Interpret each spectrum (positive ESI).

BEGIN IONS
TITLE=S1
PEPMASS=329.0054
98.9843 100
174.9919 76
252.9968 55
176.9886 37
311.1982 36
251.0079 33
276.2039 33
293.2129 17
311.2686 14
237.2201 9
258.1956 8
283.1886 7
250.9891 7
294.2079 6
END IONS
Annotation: Formula: undetermined. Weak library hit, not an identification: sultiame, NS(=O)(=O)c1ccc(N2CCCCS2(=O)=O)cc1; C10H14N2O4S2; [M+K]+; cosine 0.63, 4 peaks. Retention time: 1155 s.

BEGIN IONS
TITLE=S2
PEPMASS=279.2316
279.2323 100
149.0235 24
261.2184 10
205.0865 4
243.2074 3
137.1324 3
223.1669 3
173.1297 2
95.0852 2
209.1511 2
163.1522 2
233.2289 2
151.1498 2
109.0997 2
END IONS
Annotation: Composition C18H31O2+; not identified further. Retention time: 1159 s.

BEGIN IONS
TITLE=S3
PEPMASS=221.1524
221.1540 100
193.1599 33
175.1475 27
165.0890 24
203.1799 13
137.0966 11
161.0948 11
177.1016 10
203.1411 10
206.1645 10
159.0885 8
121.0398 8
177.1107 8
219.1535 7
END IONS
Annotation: Composition C14H21O2+; not identified further. A better scan would help confirm this. Retention time: 1154 s.

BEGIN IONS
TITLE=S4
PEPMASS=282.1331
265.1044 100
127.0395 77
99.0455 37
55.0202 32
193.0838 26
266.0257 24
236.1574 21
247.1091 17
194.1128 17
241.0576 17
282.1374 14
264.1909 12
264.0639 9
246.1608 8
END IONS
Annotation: Ion formula probably C14H20NO5+. (p = 0.60). Retention time: 1153 s.
Fragment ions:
99.0455 C5H7O2+
127.0395 C6H7O3+
193.0838 C11H13O3+ (loss of C3H7NO2)
265.1044 C14H17O5+ (loss of NH3)

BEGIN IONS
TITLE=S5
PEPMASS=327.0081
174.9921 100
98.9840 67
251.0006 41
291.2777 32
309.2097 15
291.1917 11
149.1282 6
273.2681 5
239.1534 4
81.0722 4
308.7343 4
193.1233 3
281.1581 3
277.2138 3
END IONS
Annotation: Tentatively Tris(1-chloro-2-propyl)phosphate, CC(CCl)OP(=O)(OC(C)CCl)OC(C)CCl or a related isomer (C9H18Cl3O4P, [M+H]+). A better scan would help confirm this. (p = 0.52). Retention time: 1154 s.
Possible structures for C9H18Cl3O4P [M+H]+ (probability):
Tris(1-chloro-2-propyl)phosphate, CC(CCl)OP(=O)(OC(C)CCl)OC(C)CCl, p=0.23
Tris(2-chloropropyl) phosphate, CC(Cl)COP(=O)(OCC(C)Cl)OCC(C)Cl, p=0.06
bis(1-chloropropan-2-yl) 2-chloropropyl phosphate, CC(Cl)COP(=O)(OC(C)CCl)OC(C)CCl, p=0.04
none of these, p=0.67

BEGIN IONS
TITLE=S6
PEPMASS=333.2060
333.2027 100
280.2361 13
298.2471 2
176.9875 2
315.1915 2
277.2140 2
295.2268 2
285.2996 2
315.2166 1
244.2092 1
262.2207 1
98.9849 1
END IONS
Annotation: Ion formula probably C18H30NaO4+. This ion alone may not settle the call. Retention time: 1152 s.

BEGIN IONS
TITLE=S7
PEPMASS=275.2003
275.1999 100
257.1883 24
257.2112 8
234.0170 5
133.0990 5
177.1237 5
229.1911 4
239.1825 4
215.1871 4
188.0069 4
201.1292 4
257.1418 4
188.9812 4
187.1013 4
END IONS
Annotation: Ion formula probably C18H27O2+. Retention time: 1156 s.

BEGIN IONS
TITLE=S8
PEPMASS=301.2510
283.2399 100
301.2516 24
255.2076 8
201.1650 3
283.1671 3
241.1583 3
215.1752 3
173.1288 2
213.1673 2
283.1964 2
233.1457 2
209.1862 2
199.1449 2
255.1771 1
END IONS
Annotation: Ion formula probably C21H33O+. (p = 0.84). Retention time: 1158 s.
Fragment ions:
283.2399 C21H31+ (loss of H2O)
301.2516 C21H33O+ precursor
Possible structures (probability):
3alpha-hydroxy-5alpha-pregnan-20-one, CC(=O)C1CCC2C3CCC4CC(O)CCC4(C)C3CCC12C as [M+H-H2O]+, p=0.23
CC12CCC(O)CC1=CCC1C2CCC2(C)C1CCC21CC1 as [M+H]+, p=0.09
CC=C1CCC2C3CC=C4CC(O)CCC4(C)C3CC(C)C12 as [M+H]+, p=0.08
CC=C1CCC2C3CC=C4CC(O)CCC4(C)C3CCC12C as [M+H]+, p=0.07
none of these, p=0.53

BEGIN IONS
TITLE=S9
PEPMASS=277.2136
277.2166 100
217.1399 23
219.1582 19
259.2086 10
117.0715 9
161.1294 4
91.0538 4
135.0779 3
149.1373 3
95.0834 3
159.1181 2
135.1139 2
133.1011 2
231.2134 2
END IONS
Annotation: Ion formula probably C18H29O2+. This ion alone may not settle the call. Retention time: 1159 s.

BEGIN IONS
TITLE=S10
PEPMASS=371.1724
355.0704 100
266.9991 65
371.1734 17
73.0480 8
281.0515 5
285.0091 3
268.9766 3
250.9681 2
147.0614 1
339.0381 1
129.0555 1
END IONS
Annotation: Likely siloxane background ion. (p = 0.95). Retention time: 1158 s.

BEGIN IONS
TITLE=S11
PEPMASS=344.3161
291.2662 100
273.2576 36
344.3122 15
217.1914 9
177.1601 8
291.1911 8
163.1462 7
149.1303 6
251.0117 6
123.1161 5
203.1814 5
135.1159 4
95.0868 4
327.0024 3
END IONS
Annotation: C20H42NO3+; most likely C20H38O3 as [M+NH4]+. No structure assigned. (p = 0.88). Retention time: 1155 s.
Fragment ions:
123.1161 C9H15+
273.2576 C20H33+ (loss of H9NO3)
291.2662 C20H35O+ (loss of 2 H2O + NH3)
344.3122 C20H42NO3+ precursor

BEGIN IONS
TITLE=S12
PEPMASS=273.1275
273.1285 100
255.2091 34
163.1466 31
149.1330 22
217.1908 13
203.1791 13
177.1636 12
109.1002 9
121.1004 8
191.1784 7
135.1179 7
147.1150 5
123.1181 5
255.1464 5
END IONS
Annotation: Small ions: 135.1179 C10H15+, 123.1181 C9H15+. Formula: undetermined. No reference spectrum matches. Retention time: 1154 s.

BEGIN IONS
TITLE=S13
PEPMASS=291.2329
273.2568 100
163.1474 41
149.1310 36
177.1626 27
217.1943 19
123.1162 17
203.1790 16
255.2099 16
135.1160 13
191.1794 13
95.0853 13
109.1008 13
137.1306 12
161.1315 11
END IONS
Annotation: Composition C19H31O2+; not identified further. A better scan would help confirm this. (p = 0.93). Retention time: 1156 s.
Fragment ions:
95.0853 C7H11+
109.1008 C8H13+
123.1162 C9H15+
135.1160 C10H15+
149.1310 C11H17+
161.1315 C12H17+
163.1474 C12H19+
177.1626 C13H21+
191.1794 C14H23+
203.1790 C15H23+ (loss of C4H8O2)
217.1943 C16H25+ (loss of C3H6O2)
255.2099 C19H27+ (loss of 2 H2O)
Possible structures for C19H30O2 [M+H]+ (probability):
androst-5-en-3beta,17beta-diol, CC12CCC(O)CC1=CCC1C2CCC2(C)C(O)CCC12, p=0.21
CC1CC=C(O)C=CCCC2C1CCC1(C)C(O)CCC21, p=0.06
CC1C=C2CC(O)CCC2C2CCC3(C)C(O)CCC3C12, p=0.05
none of these, p=0.68

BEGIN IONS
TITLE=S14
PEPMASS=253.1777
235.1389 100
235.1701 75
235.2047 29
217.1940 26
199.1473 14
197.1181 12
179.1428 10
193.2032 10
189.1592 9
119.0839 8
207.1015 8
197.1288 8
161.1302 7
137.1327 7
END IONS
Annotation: Ion formula probably C15H25O3+. Retention time: 1160 s.

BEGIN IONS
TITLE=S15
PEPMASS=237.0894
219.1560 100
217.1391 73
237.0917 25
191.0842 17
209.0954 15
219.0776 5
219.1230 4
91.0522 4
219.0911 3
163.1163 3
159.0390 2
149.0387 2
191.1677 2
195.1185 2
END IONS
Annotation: Neutral losses: CO to 209.0954, CH2O2 to 191.0842. Formula: undetermined. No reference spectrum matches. Retention time: 1157 s.

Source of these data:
Instrument: TripleTOF 5600
Sample metadata: method: TripleTOF 5600+ positive, Phenyl-Hexyl nanoLC; treatment: 1 M NaCl (optimal); run type: medium control; material: culture medium
Dataset: Untargeted Metabolomics of cell-free extracts from Aspergillus sydowii grown under low- and high-salt conditions
MassIVE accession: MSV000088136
